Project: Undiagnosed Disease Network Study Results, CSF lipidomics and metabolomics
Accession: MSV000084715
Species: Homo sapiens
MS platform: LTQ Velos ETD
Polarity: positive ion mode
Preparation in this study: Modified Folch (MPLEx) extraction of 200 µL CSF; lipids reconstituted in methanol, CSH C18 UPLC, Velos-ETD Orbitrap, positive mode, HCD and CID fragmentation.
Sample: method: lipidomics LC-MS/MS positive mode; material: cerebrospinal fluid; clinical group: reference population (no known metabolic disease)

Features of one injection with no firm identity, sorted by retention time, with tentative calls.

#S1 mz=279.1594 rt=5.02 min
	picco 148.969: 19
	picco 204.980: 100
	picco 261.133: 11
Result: The ion is C16H23O4+. This scan alone may not settle the call. Much of the strong signal is not assigned to this ion.

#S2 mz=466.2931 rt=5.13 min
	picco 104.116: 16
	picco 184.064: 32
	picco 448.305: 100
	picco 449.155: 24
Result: The ion is C22H45NO7P+. This scan alone may not settle the call. Much of the strong signal is not assigned to this ion.

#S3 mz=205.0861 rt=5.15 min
	picco 145.128: 6
	picco 147.149: 8
	picco 149.024: 100 = C8H5O3+
	picco 163.132: 15
	picco 164.149: 4
	picco 177.050: 21
	picco 187.169: 62
	picco 188.100: 5
Result: Best ion formula, uncertain: C12H13O3+.

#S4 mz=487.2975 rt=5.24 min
	picco 319.110: 19 = C17H20O4P+
	picco 375.173: 100 = C21H28O4P+
	picco 431.235: 14 = C25H36O4P+
Result: [M+H]+ of C29H43O4P; best candidate, uncertain: CC(C)(C)c1cc2c(c(C(C)(C)C)c1)OP(=O)(O)Oc1c(cc(C(C)(C)C)cc1C(C)(C)C)C2. Likely class: Organic phosphoric acids and derivatives.
Candidates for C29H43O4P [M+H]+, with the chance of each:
  CC(C)(C)c1cc2c(c(C(C)(C)C)c1)OP(=O)(O)Oc1c(cc(C(C)(C)C)cc1C(C)(C)C)C2: 0.54
  CC(C)(C)c1ccc2c(C(C)(C)C)c1Cc1c(C(C)(C)C)ccc(c1C(C)(C)C)OP(=O)(O)O2: 0.04
  COP1(=O)Oc2c(cc(C(C)(C)C)cc2C(C)(C)C)-c2cc(C(C)(C)C)cc(C(C)(C)C)c2O1: 0.04
  CC(C)(C)c1cc2c(c(C(C)(C)C)c1)Cc1c(cc(C(C)(C)C)cc1C(C)(C)C)OP(=O)(O)O2: 0.04
  none of these: 0.34

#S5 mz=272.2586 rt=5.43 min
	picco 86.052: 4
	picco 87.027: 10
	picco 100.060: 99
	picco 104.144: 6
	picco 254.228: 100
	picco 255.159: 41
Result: Best ion formula, uncertain: C16H34NO2+.

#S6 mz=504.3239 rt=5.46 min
	picco 319.109: 6 = C17H20O4P+
	picco 375.173: 100 = C21H28O4P+
	picco 431.235: 71 = C25H36O4P+
	picco 487.298: 22 = C29H44O4P+
Result: Best ion formula, uncertain: C29H47NO4P+.
Candidates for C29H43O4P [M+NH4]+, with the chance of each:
  CC(C)(C)c1cc2c(c(C(C)(C)C)c1)OP(=O)(O)Oc1c(cc(C(C)(C)C)cc1C(C)(C)C)C2: 0.47
  none of these: 0.53

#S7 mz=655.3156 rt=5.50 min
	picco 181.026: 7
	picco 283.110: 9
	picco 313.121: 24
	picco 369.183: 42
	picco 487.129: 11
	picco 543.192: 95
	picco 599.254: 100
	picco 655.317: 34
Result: Mass differences fit C4H8 to 599.254. Tentative formulas, best first: C40H44N2NaO5+, score 0.30.

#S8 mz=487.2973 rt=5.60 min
	picco 319.110: 19 = C17H20O4P+
	picco 375.173: 100 = C21H28O4P+
	picco 431.235: 15 = C25H36O4P+
Result: [M+H]+ of C29H43O4P; best candidate, uncertain: CC(C)(C)c1cc2c(c(C(C)(C)C)c1)OP(=O)(O)Oc1c(cc(C(C)(C)C)cc1C(C)(C)C)C2. Likely class: Organic phosphoric acids and derivatives.
Candidates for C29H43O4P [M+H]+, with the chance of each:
  CC(C)(C)c1cc2c(c(C(C)(C)C)c1)OP(=O)(O)Oc1c(cc(C(C)(C)C)cc1C(C)(C)C)C2: 0.54
  CC(C)(C)c1ccc2c(C(C)(C)C)c1Cc1c(C(C)(C)C)ccc(c1C(C)(C)C)OP(=O)(O)O2: 0.04
  COP1(=O)Oc2c(cc(C(C)(C)C)cc2C(C)(C)C)-c2cc(C(C)(C)C)cc(C(C)(C)C)c2O1: 0.04
  CC(C)(C)c1cc2c(c(C(C)(C)C)c1)Cc1c(cc(C(C)(C)C)cc1C(C)(C)C)OP(=O)(O)O2: 0.04
  none of these: 0.34

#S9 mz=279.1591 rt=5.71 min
	picco 149.024: 100 = C8H5O3+
	picco 279.157: 6 = precursor
Result: Tentatively Dibutyl phthalate, CCCCOC(=O)c1ccccc1C(=O)OCCCC or a related isomer (C16H22O4, [M+H]+). Likely class: Benzene and substituted derivatives.
Candidates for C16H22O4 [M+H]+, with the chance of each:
  Dibutyl phthalate, CCCCOC(=O)c1ccccc1C(=O)OCCCC: 0.52
  Diisobutyl phthalate, CC(C)COC(=O)c1ccccc1C(=O)OCC(C)C: 0.07
  MEHP, CCCCC(CC)COC(=O)c1ccccc1C(=O)O: 0.05
  none of these: 0.36

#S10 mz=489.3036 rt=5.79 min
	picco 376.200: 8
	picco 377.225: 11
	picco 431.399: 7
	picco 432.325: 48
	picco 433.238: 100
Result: Best ion formula, uncertain: C29H44O4P+. What was isolated is the M+2 isotope of that ion.

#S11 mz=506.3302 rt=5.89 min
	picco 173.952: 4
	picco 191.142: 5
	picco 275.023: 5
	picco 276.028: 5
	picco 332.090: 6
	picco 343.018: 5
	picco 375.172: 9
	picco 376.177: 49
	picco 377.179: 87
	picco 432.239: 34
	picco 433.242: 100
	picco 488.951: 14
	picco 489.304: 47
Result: Best ion formula, uncertain: C29H47NO4P+. What was isolated is the M+2 isotope of that ion.

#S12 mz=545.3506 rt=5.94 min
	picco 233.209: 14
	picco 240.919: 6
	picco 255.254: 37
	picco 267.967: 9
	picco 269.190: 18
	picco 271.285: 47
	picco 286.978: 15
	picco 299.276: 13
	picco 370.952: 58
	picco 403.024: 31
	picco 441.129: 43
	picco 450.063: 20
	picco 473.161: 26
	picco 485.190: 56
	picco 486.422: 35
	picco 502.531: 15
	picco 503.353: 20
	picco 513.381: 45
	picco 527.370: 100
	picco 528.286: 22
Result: Best ion formula, uncertain: C31H50N2O4P+. This ion alone may not settle the call. Much of the strong signal is not assigned to this ion.

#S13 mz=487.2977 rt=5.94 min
	picco 319.110: 19 = C17H20O4P+
	picco 375.173: 100 = C21H28O4P+
	picco 431.235: 15 = C25H36O4P+
Result: [M+H]+ of C29H43O4P; best candidate, uncertain: CC(C)(C)c1cc2c(c(C(C)(C)C)c1)OP(=O)(O)Oc1c(cc(C(C)(C)C)cc1C(C)(C)C)C2. Likely class: Organic phosphoric acids and derivatives.
Candidates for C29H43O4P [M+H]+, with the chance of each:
  CC(C)(C)c1cc2c(c(C(C)(C)C)c1)OP(=O)(O)Oc1c(cc(C(C)(C)C)cc1C(C)(C)C)C2: 0.54
  CC(C)(C)c1ccc2c(C(C)(C)C)c1Cc1c(C(C)(C)C)ccc(c1C(C)(C)C)OP(=O)(O)O2: 0.04
  COP1(=O)Oc2c(cc(C(C)(C)C)cc2C(C)(C)C)-c2cc(C(C)(C)C)cc(C(C)(C)C)c2O1: 0.04
  CC(C)(C)c1cc2c(c(C(C)(C)C)c1)Cc1c(cc(C(C)(C)C)cc1C(C)(C)C)OP(=O)(O)O2: 0.04
  none of these: 0.34

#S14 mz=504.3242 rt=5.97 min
	picco 319.110: 6 = C17H20O4P+
	picco 375.173: 100 = C21H28O4P+
	picco 431.235: 73 = C25H36O4P+
	picco 487.298: 20 = C29H44O4P+
Result: Best ion formula, uncertain: C29H47NO4P+.
Candidates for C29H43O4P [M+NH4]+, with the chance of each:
  CC(C)(C)c1cc2c(c(C(C)(C)C)c1)OP(=O)(O)Oc1c(cc(C(C)(C)C)cc1C(C)(C)C)C2: 0.47
  none of these: 0.53

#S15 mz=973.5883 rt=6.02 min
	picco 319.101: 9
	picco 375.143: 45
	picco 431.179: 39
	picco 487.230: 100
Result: Best ion formula, uncertain: C58H87O8P2+. This scan alone may not settle the call.
Candidates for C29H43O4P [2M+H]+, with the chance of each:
  CC(C)(C)c1cc2c(c(C(C)(C)C)c1)OP(=O)(O)Oc1c(cc(C(C)(C)C)cc1C(C)(C)C)C2: 0.30
  none of these: 0.70

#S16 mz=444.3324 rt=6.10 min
	picco 121.065: 36 = C8H9O+
	picco 133.086: 55
	picco 147.081: 7 = C10H11O+
	picco 165.091: 52 = C10H13O2+
	picco 177.112: 11
	picco 209.118: 26 = C12H17O3+
	picco 227.128: 8 = C12H19O4+
	picco 233.190: 19 = C16H25O+ from *CCOc1ccc(C(C)(C)CC(C)(C)C)cc1
	picco 271.154: 6 = C14H23O5+
	picco 277.217: 32
	picco 315.181: 100 = C16H27O6+ from *c1ccc(OCCOCCOCCOCCOCCO)cc1
	picco 427.306: 10 = C24H43O6+
Result: Likely CC(C)(C)CC(C)(C)c1ccc(OCCOCCOCCOCCOCCO)cc1 (C24H42O6, [M+NH4]+). Likely class: Benzene and substituted derivatives.
Candidates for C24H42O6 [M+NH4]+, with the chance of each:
  CC(C)(C)CC(C)(C)c1ccc(OCCOCCOCCOCCOCCO)cc1: 0.71
  CCCCCC(C)(C)c1ccc(OCCOCCOCCOCCOCCO)cc1: 0.04
  none of these: 0.25

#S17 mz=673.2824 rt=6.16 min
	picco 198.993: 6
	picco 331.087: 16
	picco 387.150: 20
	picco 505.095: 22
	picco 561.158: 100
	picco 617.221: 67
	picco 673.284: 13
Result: Mass differences fit C4H8 to 617.221. Tentative formulas, best first: C28H50O16P+, score 0.20.

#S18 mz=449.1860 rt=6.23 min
	picco 97.005: 8 = CH6O3P+
	picco 117.010: 100
	picco 147.021: 51 = C5H8O3P+
	picco 149.036: 14 = C5H10O3P+
	picco 159.021: 6 = C6H8O3P+
	picco 165.031: 26 = C5H10O4P+
	picco 179.047: 14 = C6H12O4P+
	picco 197.058: 5
	picco 210.992: 6
	picco 211.052: 5 = C10H12O3P+
	picco 213.008: 18
	picco 215.083: 7 = C10H16O3P+
	picco 243.019: 84
	picco 275.024: 4 = C10H13O5P2+
	picco 323.177: 6 = C18H28O3P+
	picco 353.189: 9 = C19H30O4P+
	picco 361.097: 14 = C15H23O6P2+
	picco 371.199: 5
	picco 387.149: 6 = C18H29O5P2+
	picco 417.160: 19 = C19H31O6P2+
	picco 449.185: 9 = precursor
Result: Best ion formula, uncertain: C20H35O7P2+.

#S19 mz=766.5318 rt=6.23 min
	picco 121.065: 9 = C8H9O+
	picco 131.071: 10 = C6H11O3+
	picco 133.086: 100 = C6H13O3+
	picco 147.081: 12 = C10H11O+
	picco 149.096: 6 = C10H13O+
	picco 163.112: 4 = C11H15O+
	picco 165.091: 14 = C10H13O2+
	picco 175.097: 9 = C8H15O4+
	picco 177.112: 27 = C8H17O4+
	picco 191.107: 6 = C12H15O2+
	picco 193.122: 5 = C12H17O2+
	picco 209.117: 6 = C12H17O3+
	picco 211.134: 4 = C12H19O3+
	picco 221.139: 5 = C10H21O5+
	picco 247.206: 43 = C17H27O+
	picco 273.222: 9 = C19H29O+
	picco 289.253: 4 = C20H33O+
	picco 291.233: 72 = C19H31O2+
	picco 317.248: 4 = C21H33O2+
	picco 335.259: 7 = C21H35O3+
Result: Tentatively CCCCCCCCCc1ccc(OCCOCCOCCOCCOCCOCCOCCOCCOCCOCCOCCOCCO)cc1 or a related isomer (C39H72O13, [M+NH4]+). Likely class: Phenol ethers.
Candidates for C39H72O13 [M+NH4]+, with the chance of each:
  CCCCCCCCCc1ccc(OCCOCCOCCOCCOCCOCCOCCOCCOCCOCCOCCOCCO)cc1: 0.36
  CCC(C)CCC(CC)c1ccc(OCCOCCOCCOCCOCCOCCOCCOCCOCCOCCOCCOCCO)cc1: 0.04
  CCCCCCC(C)(C)c1ccc(OCCOCCOCCOCCOCCOCCOCCOCCOCCOCCOCCOCCO)cc1: 0.03
  none of these: 0.57
